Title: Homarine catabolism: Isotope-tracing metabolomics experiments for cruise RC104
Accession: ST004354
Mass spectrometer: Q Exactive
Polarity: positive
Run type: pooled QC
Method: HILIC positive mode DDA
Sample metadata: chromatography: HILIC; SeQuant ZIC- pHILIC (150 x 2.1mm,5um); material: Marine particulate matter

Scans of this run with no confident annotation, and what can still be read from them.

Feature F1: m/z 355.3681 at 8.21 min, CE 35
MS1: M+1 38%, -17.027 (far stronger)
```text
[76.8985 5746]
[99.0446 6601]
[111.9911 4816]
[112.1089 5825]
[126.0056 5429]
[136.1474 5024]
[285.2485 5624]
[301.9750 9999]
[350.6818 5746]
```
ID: The ion is C22H47N2O+. Another ion of the same compound would help confirm this. Some main peaks are unassigned, so the spectrum may be mixed.

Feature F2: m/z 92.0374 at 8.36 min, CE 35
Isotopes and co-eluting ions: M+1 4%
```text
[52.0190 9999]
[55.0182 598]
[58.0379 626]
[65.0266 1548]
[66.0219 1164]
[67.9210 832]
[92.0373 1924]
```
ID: Precursor loses HCN to 65.0266.

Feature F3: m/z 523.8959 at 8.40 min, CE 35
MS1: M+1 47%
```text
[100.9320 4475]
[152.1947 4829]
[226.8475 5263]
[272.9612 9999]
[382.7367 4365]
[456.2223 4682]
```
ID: Likely inorganic or metal-containing ion. Estimated probability 0.65.

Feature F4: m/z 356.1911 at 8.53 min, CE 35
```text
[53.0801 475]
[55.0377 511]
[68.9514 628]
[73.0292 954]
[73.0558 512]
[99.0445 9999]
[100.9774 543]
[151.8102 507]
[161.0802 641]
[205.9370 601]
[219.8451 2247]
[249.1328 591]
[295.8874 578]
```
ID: Ion C14H30NO9+, likely [M+NH4]+ of C14H26O9; structure open. This scan alone may not settle the call. Estimated probability 0.91.
Candidates for C14H26O9 [M+NH4]+, with the chance of each: O=C(O)CCOCCOCCOCCOCCOCCC(=O)O (46%); something else (54%)

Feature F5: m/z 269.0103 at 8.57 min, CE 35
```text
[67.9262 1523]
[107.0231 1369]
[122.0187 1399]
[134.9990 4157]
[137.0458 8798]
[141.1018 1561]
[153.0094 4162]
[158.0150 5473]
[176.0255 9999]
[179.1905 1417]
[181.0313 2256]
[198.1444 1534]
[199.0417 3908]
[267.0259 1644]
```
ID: Likely metal adduct ion. Estimated probability 0.51.

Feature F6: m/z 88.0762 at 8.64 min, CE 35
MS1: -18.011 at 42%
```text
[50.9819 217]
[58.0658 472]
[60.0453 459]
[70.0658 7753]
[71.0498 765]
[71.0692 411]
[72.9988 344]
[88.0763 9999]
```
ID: Precursor loses H2O to 70.0658. Ion C4H10NO+, likely [M+H]+ of C4H9NO; structure open. Estimated probability 0.78.
Candidates for C4H9NO [M+H]+, with the chance of each: 2-methylazetidin-2-ol, CC1(O)CCN1 (4%); 3-aminobut-3-en-2-ol, C=C(N)C(C)O (4%); 1-imino-2-methylpropan-2-ol, CC(C)(O)C=N (3%); something else (89%)

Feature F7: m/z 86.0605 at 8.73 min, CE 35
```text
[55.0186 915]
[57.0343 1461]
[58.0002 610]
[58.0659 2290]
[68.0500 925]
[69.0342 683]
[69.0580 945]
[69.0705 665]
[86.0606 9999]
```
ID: Precursor loses NH3 to 69.0342, H2O to 68.0500, CO to 58.0659, CH5N to 55.0186. Main product ions: 68.0500 C4H6N+, 58.0659 C3H8N+, 57.0343 C3H5O+. Ion C4H8NO+, likely [M+H]+ of C4H7NO; structure open. Estimated probability 0.88.
Candidates for C4H7NO [M+H]+, with the chance of each: Methacrylamide, C=C(C)C(N)=O (10%); 2-(aminomethyl)prop-2-enal, C=C(C=O)CN (4%); cyclopropanecarboxamide, NC(=O)C1CC1 (4%); 3-ethenyloxiran-2-amine, C=CC1OC1N (4%); something else (78%)

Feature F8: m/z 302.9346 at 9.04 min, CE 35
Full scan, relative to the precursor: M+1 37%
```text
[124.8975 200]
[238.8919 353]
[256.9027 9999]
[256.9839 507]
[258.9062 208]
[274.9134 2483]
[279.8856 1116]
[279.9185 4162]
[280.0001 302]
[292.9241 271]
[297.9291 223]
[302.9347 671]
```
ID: Likely inorganic or metal-containing ion. Estimated probability 0.80.

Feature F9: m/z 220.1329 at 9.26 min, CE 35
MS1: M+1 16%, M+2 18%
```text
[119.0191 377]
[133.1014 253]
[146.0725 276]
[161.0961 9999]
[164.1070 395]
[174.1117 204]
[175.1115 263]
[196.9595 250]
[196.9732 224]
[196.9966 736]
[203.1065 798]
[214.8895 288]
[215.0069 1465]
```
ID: Tentative composition C13H18NO2+. The call may need more than this one scan. Estimated probability 0.83.

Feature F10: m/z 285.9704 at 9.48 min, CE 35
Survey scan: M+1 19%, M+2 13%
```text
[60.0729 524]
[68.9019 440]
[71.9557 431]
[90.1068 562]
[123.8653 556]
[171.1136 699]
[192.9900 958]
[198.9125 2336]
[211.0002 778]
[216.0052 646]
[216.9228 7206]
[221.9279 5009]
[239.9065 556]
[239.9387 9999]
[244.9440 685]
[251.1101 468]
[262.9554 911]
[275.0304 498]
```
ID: Likely inorganic or metal-containing ion. Estimated probability 0.65.

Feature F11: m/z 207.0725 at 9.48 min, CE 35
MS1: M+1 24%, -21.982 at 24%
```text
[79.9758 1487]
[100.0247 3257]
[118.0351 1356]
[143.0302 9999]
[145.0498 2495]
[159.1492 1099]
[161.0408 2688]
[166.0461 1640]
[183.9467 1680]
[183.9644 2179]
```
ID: Fragments with one fitting formula: 145.0498 C6H9O4+.

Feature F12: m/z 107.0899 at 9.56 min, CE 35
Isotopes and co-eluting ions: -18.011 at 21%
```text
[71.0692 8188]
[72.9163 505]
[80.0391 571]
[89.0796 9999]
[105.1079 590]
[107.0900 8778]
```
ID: Precursor loses H2O to 89.0796, 2 H2O to 71.0692.

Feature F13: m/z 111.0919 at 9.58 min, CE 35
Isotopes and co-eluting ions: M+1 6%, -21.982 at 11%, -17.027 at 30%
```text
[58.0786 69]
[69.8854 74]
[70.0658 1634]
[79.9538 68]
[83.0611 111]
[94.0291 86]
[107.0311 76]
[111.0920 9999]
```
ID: Tentative composition C6H11N2+. Estimated probability 0.52.

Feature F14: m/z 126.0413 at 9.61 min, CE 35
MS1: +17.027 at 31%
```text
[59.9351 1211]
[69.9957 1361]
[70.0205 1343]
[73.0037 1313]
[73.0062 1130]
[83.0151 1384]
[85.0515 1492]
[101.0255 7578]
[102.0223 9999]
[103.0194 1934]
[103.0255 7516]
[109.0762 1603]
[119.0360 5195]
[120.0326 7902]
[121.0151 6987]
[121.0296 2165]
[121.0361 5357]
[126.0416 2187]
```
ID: No annotation.

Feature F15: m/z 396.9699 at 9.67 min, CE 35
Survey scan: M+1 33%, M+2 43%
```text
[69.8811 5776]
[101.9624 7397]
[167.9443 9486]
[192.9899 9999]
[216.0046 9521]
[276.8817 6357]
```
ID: Likely inorganic or metal-containing ion. Estimated probability 0.65.

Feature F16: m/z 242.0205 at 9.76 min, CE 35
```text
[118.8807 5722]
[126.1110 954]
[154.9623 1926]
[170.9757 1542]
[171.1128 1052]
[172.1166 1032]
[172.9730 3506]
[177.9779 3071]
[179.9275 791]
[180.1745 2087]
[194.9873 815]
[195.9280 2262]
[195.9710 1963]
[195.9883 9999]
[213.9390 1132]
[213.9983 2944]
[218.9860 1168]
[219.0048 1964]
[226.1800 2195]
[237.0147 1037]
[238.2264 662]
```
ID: Likely inorganic or metal-containing ion. Estimated probability 0.80. The spectrum may be mixed.

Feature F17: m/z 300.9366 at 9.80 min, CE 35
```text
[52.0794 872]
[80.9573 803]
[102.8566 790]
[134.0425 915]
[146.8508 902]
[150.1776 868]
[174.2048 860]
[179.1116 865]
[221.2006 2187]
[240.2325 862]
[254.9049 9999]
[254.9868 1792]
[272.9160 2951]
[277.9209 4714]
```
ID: Likely inorganic or metal-containing ion. Estimated probability 0.80.

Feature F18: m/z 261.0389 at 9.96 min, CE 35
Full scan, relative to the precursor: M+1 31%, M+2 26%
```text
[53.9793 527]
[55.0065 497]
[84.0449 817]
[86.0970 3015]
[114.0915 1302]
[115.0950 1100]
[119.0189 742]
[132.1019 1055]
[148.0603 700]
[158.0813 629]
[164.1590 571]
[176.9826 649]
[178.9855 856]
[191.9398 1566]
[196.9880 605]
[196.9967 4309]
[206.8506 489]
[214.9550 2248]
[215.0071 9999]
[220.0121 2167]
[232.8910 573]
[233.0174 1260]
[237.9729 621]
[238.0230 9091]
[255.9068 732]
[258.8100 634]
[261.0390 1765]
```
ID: Fragments with one fitting formula: 84.0449 C4H6NO+.

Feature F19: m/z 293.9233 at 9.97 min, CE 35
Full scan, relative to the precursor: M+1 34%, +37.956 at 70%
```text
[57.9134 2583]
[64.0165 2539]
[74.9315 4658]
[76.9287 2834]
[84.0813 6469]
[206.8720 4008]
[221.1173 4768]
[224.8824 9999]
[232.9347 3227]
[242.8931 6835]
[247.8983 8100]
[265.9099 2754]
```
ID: Likely inorganic or metal-containing ion. Estimated probability 0.80.
